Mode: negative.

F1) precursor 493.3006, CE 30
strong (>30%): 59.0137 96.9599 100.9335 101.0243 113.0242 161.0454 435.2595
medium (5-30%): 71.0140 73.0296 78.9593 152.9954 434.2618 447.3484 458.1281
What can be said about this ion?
C24H45O10-; most likely C24H46O10 as [M-H]-. No structure assigned. (p = 0.70). RT 5.8 min.
Fragment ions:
  m/z 59.0137 C2H3O2-
  m/z 71.0140 C3H3O2-
  m/z 73.0296 C3H5O2-
  m/z 101.0243 C4H5O3-
  m/z 113.0242 C5H5O3-
  m/z 161.0454 C6H9O5-
  m/z 435.2595 C21H39O9-

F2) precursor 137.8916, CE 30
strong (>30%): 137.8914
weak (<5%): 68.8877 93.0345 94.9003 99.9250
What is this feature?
Reads as inorganic or metal-containing ion. (p = 0.80). RT 6.0 min.

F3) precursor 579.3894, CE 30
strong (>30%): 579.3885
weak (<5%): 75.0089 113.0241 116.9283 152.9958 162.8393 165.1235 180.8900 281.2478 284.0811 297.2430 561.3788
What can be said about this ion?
C33H55O8-; most likely C33H56O8 as [M-H]-. No structure assigned. (p = 0.74). RT 6.0 min.
Fragment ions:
  m/z 75.0089 C2H3O3-
  m/z 113.0241 C5H5O3-
  m/z 281.2478 C18H33O2-
  m/z 297.2430 C18H33O3-
  m/z 561.3788 C33H53O7-
  m/z 579.3885 C33H55O8- (precursor)

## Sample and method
Sample origin: Mus musculus
Mass spectrometer: Thermo Orbitrap Exploris 120
Material: ileal contents
Time: 8 weeks
Strain: C57BL/6J
Dose: 0 mg/kg
Extract: 80% methanol-water
Treatment: saline control (gavage)
Study: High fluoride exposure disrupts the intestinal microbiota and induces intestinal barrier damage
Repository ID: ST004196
